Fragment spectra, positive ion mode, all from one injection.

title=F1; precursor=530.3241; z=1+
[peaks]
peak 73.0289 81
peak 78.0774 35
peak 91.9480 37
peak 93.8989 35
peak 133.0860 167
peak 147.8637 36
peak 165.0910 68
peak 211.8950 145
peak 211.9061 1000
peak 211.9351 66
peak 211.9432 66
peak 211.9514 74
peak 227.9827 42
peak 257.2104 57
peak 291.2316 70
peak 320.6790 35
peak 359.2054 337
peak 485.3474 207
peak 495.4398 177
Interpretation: By mass alone: 133.0860 C6H13O3+, 73.0289 C3H5O2+. Possible markers: 133.0860 (polyethylene glycol unit). No formula scored well. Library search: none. tR 22.9 min.

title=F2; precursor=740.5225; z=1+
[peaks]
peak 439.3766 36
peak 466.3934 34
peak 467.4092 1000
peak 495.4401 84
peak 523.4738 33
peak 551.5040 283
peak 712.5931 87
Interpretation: Ranked ion formulas (unconfirmed): C41H75NO8P+, score 0.77. Top candidate: [M+H]+ of C41H74NO8P. If C41H75NO8P+: peaks explained: 551.5040 C35H67O4+, 495.4401 C31H59O4+, 467.4092 C29H55O4+. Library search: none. tR 23.0 min.

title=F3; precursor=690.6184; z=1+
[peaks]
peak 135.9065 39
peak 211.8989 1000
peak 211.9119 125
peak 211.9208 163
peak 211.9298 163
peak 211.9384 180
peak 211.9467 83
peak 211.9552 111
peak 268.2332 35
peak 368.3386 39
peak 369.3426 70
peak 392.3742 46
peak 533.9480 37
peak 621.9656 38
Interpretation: Reads as inorganic or metal-containing ion. tR 23.0 min.

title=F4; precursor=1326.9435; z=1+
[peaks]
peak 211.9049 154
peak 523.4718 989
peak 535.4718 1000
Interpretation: No formula scored well. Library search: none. tR 23.2 min.

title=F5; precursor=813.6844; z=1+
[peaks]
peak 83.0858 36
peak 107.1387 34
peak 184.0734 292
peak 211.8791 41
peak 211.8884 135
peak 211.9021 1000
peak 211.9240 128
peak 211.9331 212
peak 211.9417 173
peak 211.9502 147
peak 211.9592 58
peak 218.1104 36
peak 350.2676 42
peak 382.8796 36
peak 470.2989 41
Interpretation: Ion formula C47H94N2O6P+; adduct and structure open. Some main peaks are unassigned, so the spectrum may be mixed. tR 23.6 min.

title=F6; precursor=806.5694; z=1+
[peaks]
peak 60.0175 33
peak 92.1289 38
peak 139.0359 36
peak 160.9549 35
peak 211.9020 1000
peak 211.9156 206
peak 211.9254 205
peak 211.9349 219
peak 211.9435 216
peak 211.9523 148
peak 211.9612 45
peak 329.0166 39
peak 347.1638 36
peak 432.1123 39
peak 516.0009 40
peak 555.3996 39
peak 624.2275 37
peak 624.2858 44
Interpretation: Tentative composition C46H81NO8P+. Some main peaks are unassigned, so the spectrum may be mixed. tR 23.7 min.

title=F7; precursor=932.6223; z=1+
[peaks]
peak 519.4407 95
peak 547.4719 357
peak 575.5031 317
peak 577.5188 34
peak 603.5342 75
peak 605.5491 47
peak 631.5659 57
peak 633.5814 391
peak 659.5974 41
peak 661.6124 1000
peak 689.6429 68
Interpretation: Tentative composition C49H91NO13P+. The call may need more than this one scan. tR 24.0 min.
Peak formulas, by exact mass: m/z 689.6429 C45H85O4+; m/z 661.6124 C43H81O4+; m/z 659.5974 C43H79O4+; m/z 633.5814 C41H77O4+; m/z 631.5659 C41H75O4+; m/z 605.5491 C39H73O4+; m/z 603.5342 C39H71O4+; m/z 575.5031 C37H67O4+; m/z 547.4719 C35H63O4+; m/z 519.4407 C33H59O4+

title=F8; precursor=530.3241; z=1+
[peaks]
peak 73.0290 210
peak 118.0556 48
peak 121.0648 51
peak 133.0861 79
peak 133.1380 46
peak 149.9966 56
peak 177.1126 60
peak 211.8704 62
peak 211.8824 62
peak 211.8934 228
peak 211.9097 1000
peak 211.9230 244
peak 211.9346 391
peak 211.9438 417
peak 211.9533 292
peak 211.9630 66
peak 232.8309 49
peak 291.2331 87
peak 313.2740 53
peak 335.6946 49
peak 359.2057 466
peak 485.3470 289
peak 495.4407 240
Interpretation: By mass alone: 133.0861 C6H13O3+, 121.0648 C8H9O+. No formula scored well. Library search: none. tR 24.0 min.

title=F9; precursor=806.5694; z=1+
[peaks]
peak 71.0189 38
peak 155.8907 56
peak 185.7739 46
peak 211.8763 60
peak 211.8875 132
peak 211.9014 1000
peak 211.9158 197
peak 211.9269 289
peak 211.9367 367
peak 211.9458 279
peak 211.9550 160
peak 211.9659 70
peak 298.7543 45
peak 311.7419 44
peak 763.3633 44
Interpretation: Tentative composition C46H81NO8P+. Some main peaks are unassigned, so the spectrum may be mixed. tR 24.1 min.

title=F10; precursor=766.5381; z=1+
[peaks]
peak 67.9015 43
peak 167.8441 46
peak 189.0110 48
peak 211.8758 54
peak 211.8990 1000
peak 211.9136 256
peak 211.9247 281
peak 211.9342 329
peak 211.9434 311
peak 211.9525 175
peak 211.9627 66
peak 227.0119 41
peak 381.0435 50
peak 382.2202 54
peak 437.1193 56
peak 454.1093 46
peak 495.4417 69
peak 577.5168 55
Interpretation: Tentative composition C43H77NO8P+. Some main peaks are unassigned, so the spectrum may be mixed. tR 24.2 min.

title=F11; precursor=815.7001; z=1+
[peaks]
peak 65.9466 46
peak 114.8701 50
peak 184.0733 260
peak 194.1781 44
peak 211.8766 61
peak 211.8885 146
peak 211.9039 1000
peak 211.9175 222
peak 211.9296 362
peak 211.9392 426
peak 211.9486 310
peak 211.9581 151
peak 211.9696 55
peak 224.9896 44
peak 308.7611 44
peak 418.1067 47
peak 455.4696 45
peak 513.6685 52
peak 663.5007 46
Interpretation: Ion formula C47H96N2O6P+; adduct and structure open. Some main peaks are unassigned, so the spectrum may be mixed. tR 24.2 min.

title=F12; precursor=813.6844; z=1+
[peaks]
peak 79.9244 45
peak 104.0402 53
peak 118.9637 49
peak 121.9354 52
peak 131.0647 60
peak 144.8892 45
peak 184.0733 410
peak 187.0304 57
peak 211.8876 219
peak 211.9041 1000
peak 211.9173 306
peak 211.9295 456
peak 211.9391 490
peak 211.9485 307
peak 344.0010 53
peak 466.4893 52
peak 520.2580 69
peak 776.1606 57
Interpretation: Ion formula C47H94N2O6P+; adduct and structure open. Some main peaks are unassigned, so the spectrum may be mixed. tR 24.2 min.

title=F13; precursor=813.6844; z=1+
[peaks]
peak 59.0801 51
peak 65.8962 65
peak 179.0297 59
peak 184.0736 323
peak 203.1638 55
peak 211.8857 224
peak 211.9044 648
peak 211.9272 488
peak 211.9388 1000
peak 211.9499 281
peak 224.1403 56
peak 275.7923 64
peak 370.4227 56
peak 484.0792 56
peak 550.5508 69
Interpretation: Tentative composition C47H94N2O6P+. The call may need more than this one scan. Some main peaks are unassigned, so the spectrum may be mixed. tR 25.1 min.

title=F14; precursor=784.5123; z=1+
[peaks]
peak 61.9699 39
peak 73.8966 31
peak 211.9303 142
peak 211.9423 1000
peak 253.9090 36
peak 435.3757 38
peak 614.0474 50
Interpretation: Tentative composition C42H75NO10P+. Some main peaks are unassigned, so the spectrum may be mixed. tR 25.9 min.

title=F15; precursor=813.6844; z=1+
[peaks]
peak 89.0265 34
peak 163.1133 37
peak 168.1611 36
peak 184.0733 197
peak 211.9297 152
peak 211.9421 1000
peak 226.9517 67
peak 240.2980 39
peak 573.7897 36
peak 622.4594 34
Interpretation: Tentative composition C47H94N2O6P+. This scan alone may not settle the call. Some main peaks are unassigned, so the spectrum may be mixed. tR 26.3 min.

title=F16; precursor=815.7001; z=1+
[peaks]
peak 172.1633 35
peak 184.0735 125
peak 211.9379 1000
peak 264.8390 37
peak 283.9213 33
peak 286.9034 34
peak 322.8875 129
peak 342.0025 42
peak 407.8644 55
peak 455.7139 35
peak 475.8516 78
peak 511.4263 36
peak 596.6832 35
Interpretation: Tentative composition C47H96N2O6P+. This scan alone may not settle the call. Some main peaks are unassigned, so the spectrum may be mixed. tR 26.5 min.

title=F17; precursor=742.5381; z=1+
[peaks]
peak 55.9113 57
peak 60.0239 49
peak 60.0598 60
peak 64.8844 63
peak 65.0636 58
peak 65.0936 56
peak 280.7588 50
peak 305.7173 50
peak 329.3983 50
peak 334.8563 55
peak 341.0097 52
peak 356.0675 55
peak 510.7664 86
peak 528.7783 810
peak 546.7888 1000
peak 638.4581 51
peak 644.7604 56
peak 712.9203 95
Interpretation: Tentative composition C41H77NO8P+. The call may need more than this one scan. Some main peaks are unassigned, so the spectrum may be mixed. tR 27.3 min.

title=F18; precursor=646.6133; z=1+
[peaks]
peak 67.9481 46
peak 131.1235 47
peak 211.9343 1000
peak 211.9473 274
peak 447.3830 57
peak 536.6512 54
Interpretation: Reads as inorganic or metal-containing ion. tR 29.0 min.

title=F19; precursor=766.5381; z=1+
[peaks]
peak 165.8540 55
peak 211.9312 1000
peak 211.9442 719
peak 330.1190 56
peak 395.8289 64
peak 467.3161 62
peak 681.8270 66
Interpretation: Tentative composition C43H77NO8P+. Some main peaks are unassigned, so the spectrum may be mixed. tR 29.3 min.

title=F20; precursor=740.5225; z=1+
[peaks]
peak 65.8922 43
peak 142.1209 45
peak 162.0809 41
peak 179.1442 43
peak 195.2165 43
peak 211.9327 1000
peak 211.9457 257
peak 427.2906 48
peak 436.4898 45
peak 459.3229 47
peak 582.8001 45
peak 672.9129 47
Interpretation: Tentative composition C41H75NO8P+. Some main peaks are unassigned, so the spectrum may be mixed. tR 29.5 min.

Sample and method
Organism: Saccharomyces cerevisiae
MS platform: Q Exactive
Study design: Targeted lipidomics validation of LipidCreator transition lists in a yeast lipid matrix. Target lipids were spiked into Saccharomyces cerevisiae extract alongside decoy lipids to assess true and false identifications. No experimental group comparison is designed.
Material: yeast lipid extract spiked with target lipid standards
Method: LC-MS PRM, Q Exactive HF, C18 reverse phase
Data set: MetaboLights MTBLS1376 - GNPS LipidCreator workbench to probe the lipidomic landscape - Targeted lipidomics analysis of S. cerevisiae to determine true and false identification
Repository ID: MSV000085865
